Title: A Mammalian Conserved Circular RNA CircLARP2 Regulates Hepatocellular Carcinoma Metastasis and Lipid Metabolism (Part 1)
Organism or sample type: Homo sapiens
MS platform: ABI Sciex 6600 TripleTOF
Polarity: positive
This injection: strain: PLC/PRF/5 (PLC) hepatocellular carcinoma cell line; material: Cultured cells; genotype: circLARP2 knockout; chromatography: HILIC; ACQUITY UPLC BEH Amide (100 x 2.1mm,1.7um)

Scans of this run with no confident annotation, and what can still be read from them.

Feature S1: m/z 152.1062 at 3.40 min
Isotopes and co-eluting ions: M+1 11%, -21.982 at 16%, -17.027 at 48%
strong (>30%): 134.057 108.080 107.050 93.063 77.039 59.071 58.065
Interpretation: Fragments: 108.080 C7H10N+, 107.050 C7H7O+, 77.039 C6H5+, 58.065 C3H8N+. Best ion formula, uncertain: C9H14NO+. (p = 0.71).
Structure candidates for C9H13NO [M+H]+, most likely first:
- 4-(3-aminopropyl)phenol, NCCCc1ccc(O)cc1: 9%
- Gepefrine, CC(N)Cc1cccc(O)c1: 5%
- 4-methyl-2,3,4a,8a-tetrahydro-1,4-benzoxazine, CN1CCOC2C=CC=CC21: 4%
- none of these: 82%

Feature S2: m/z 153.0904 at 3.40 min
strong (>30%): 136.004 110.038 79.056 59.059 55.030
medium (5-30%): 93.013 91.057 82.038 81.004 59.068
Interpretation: Best ion formula, uncertain: C9H13O2+. Another ion of the same compound would help confirm this. Some main peaks are unassigned, so the spectrum may be mixed. The spectrum may be mixed.

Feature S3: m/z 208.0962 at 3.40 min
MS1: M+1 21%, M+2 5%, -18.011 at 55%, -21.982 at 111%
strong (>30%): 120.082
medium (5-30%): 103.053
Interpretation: Main product ions: 120.082 C8H10N+, 103.053 C8H7+. [M+H]+ of C11H13NO3, probably N-acetylphenylalanine, CC(=O)NC(Cc1ccccc1)C(=O)O. Likely class: Carboxylic acids and derivatives. (p = 0.88).
Structure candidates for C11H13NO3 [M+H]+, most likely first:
- N-acetylphenylalanine, CC(=O)NC(Cc1ccccc1)C(=O)O: 88%
- none of these: 12%

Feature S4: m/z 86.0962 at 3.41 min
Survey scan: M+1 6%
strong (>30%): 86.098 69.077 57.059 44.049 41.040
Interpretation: Precursor loses C3H6 to 44.049. The ion is C5H12N+. Possibly formed in the source.

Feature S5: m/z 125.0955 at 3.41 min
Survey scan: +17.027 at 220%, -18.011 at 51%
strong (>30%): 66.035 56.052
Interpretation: Best ion formula, uncertain: C8H13O+. Another ion of the same compound would help confirm this. Some main peaks are unassigned, so the spectrum may be mixed.

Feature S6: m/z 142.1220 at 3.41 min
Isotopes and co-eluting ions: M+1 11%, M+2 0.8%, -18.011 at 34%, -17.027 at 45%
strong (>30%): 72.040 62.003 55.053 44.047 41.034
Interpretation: The ion is C8H16NO+.

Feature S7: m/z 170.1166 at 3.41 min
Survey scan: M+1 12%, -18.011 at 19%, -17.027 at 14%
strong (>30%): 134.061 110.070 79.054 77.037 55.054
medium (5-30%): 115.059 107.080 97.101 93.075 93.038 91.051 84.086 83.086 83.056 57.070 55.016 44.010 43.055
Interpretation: Precursor loses C3H9NO2 to 79.054. Assigned ions: 97.101 C7H13+, 83.086 C6H11+, 79.054 C6H7+, 77.037 C6H5+, 57.070 C4H9+, 55.054 C4H7+. The ion is C9H16NO2+. Some main peaks are unassigned, so the spectrum may be mixed.

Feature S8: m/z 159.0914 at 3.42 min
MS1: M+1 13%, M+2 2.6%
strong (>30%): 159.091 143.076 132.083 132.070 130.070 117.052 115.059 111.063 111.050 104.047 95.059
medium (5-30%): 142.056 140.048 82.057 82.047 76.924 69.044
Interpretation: The ion is C10H11N2+. This scan alone may not settle the call. Some main peaks are unassigned, so the spectrum may be mixed.
